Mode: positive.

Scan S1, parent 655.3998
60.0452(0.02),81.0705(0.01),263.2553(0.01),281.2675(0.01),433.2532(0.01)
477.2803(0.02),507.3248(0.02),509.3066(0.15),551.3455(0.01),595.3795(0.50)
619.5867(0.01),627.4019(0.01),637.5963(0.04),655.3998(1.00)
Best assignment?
Ion formula probably C38H51N6O4+. Another ion of the same compound would help confirm this. Eluted at 8.2 min.

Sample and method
Organism: Ratibida pinnata
Acquired on: Orbitrap Fusion
Material: flower
Setting: botanical garden, adult live plants
Data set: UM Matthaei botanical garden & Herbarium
